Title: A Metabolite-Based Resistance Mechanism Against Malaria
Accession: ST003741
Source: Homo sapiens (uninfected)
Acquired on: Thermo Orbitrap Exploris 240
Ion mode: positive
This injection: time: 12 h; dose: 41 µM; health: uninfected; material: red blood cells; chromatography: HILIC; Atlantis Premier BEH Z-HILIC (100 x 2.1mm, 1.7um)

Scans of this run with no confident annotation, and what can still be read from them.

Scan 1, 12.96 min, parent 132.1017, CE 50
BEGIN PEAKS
41.992; 0.04
44.050; 0.22 "C2H6N+ loss of C4H8O2"
61.973; 0.04
68.884; 0.04
69.070; 0.12 "C5H9+ loss of CH5NO2"
86.060; 0.06 "C4H8NO+ loss of C2H6O"
86.096; 1.00 "C5H12N+ loss of CH2O2"
90.055; 0.10 "C3H8NO2+ loss of C3H6"
97.116; 0.05
132.103; 0.07 "precursor"
END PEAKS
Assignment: Likely Leucine, CC(C)CC(N)C(=O)O or a close isomer (C6H13NO2, [M+H]+). Confidence 0.81.
Ranked candidates for C6H13NO2 [M+H]+: 0.81 Leucine, CC(C)CC(N)C(=O)O | 0.19 something else

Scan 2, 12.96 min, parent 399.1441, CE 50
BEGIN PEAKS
74.986; 0.43
97.029; 1.00 "C5H5O2+"
99.879; 0.46
136.062; 0.67 "C5H6N5+"
END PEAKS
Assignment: Best ion formula, uncertain: C15H23N6O5S+. Likely class: 5'-deoxyribonucleosides. Confidence 0.84.

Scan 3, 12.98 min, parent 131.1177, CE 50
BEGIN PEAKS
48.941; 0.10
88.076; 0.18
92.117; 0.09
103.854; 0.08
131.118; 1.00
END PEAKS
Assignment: C6H15N2O+; most likely C6H14N2O as [M+H]+. No structure assigned.

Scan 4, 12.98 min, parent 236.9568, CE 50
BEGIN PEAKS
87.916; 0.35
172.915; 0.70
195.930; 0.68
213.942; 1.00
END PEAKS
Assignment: Reads as inorganic or metal-containing ion. Confidence 0.80.

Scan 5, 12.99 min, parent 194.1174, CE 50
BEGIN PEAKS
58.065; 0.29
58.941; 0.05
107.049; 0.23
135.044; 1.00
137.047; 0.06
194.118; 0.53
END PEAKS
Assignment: Losses from the precursor: C3H9N to 135.044. Small ions: 107.049 C7H7O+, 58.065 C3H8N+.

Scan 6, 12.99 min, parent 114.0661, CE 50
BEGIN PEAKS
44.049; 0.95 "C2H6N+ loss of C2H2N2O"
46.066; 0.04
72.081; 0.12
86.060; 0.07
86.072; 0.07 "C3H8N3+ loss of CO"
114.066; 1.00 "precursor"
END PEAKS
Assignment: Likely Creatinine, CN1CC(=O)NC1=N (C4H7N3O, [M+H]+). Likely class: Carboxylic acids and derivatives. Confidence 0.87.
Ranked candidates for C4H7N3O [M+H]+: 0.87 Creatinine, CN1CC(=O)NC1=N | 0.13 something else

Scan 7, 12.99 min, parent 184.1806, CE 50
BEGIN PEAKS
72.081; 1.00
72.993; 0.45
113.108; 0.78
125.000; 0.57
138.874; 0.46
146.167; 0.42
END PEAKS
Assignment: Best ion formula, uncertain: C10H22N3+. Much of the strong signal is not assigned to this ion.

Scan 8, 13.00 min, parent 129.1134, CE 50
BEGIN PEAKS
46.068; 0.21
65.025; 0.20
70.065; 1.00 "C4H8N+ loss of CH5N3"
83.060; 0.38 "C4H7N2+ loss of CH6N2"
112.100; 0.37
112.111; 0.19
END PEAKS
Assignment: Composition C5H13N4+; not identified further. A better scan would help confirm this. Confidence 0.92.
Ranked candidates for C5H12N4 [M+H]+: 0.08 1,2,6,9-tetrazaspiro[4.4]nonane, C1CC2(NCCN2)NN1 | 0.03 5-(2-aminoethyl)-4,5-dihydro-1H-imidazol-2-amine, NCCC1CN=C(N)N1 | 0.03 1,3,7,8-tetrazaspiro[4.4]nonane, C1NCC2(CNNC2)N1 | 0.86 something else

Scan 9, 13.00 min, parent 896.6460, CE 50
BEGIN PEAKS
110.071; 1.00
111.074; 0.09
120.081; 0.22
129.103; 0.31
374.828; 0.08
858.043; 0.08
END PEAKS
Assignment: Small ions: 129.103 C6H13N2O+, 110.071 C5H8N3+. The spectrum may be mixed.

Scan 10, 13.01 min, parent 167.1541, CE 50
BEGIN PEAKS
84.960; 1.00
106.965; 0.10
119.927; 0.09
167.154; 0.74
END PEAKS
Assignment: Best ion formula, uncertain: C10H19N2+. Much of the strong signal is not assigned to this ion. The spectrum may be mixed.

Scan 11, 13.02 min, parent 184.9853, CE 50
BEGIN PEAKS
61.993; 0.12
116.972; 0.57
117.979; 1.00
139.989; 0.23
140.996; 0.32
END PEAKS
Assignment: Reads as inorganic or metal-containing ion. A better scan would help confirm this. Confidence 0.78.

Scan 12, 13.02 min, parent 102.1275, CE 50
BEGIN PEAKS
46.065; 0.07 "C2H8N+ loss of C4H8"
58.065; 0.07 "C3H8N+ loss of C3H8"
74.096; 0.10 "C4H12N+ loss of C2H4"
102.128; 1.00 "precursor"
END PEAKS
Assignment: Likely Triethylamine, CCN(CC)CC (C6H15N, [M+H]+). Likely class: Organonitrogen compounds. Confidence 0.71.
Ranked candidates for C6H15N [M+H]+: 0.71 Triethylamine, CCN(CC)CC | 0.29 something else

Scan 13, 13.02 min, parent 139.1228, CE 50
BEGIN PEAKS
70.065; 0.05 "C4H8N+ loss of C4H7N"
92.110; 0.09
98.096; 0.09 "C6H12N+ loss of C2H3N"
111.092; 0.08 "C6H11N2+ loss of C2H4"
121.040; 0.09
133.943; 0.03
139.123; 1.00 "precursor"
END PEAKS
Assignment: Composition C8H15N2+; not identified further. Confidence 0.99.

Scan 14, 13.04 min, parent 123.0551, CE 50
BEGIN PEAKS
44.954; 0.02
72.035; 0.02
76.094; 0.05
80.049; 0.19 "C5H6N+ loss of HNCO"
123.055; 1.00 "precursor"
END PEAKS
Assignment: C6H7N2O+; most likely C6H6N2O as [M+H]+. No structure assigned. Confidence 0.86.
Ranked candidates for C6H6N2O [M+H]+: 0.43 Nicotinamide, NC(=O)c1cccnc1 | 0.10 Isonicotinamide, NC(=O)c1ccncc1 | 0.05 4H-pyrrolo[1,2-e][1,2,5]oxadiazine, C1=NOc2cccn2C1 | 0.42 something else

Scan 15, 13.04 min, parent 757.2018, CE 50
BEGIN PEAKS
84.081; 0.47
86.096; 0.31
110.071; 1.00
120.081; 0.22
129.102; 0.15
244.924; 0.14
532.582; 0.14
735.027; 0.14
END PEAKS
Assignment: Small ions: 129.102 C6H13N2O+, 110.071 C5H8N3+, 86.096 C5H12N+, 84.081 C5H10N+. The spectrum may be mixed.

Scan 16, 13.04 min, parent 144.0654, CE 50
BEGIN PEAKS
72.081; 1.00 "C4H10N+ loss of C2O3"
72.976; 0.22
98.060; 0.39 "C5H8NO+ loss of CH2O2"
99.078; 0.20
144.066; 0.52 "precursor"
END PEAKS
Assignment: C6H10NO3+; most likely C6H9NO3 as [M+H]+. No structure assigned. Confidence 0.86. The spectrum may be mixed.
Ranked candidates for C6H9NO3 [M+H]+: 0.41 Trimethadione, CN1C(=O)OC(C)(C)C1=O | 0.59 something else

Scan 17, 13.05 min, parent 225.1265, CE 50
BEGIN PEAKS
58.065; 0.93 "C3H8N+"
110.061; 0.18 "C6H8NO+"
168.068; 1.00 "C5H14NO3S+ loss of C3H7N"
225.127; 0.85 "precursor"
END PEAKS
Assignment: C8H21N2O3S+; most likely C8H20N2O3S as [M+H]+. No structure assigned. Confidence 0.76.

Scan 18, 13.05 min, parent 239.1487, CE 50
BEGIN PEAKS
89.060; 1.00 "C4H9O2+"
182.237; 0.42
212.788; 0.38
END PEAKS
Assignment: Tentatively pentaethylene glycol, OCCOCCOCCOCCOCCO (C10H22O6, [M+H]+). Confidence 0.52.
Ranked candidates for C10H22O6 [M+H]+: 0.52 pentaethylene glycol, OCCOCCOCCOCCOCCO | 0.48 something else

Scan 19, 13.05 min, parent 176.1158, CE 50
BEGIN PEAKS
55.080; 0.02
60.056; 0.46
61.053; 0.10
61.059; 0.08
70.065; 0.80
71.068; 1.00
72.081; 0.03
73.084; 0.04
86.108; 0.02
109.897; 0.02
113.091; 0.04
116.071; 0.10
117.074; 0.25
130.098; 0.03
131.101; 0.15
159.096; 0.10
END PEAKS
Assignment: Small ions: 116.071 C5H10NO2+, 70.065 C4H8N+. The spectrum may be mixed.
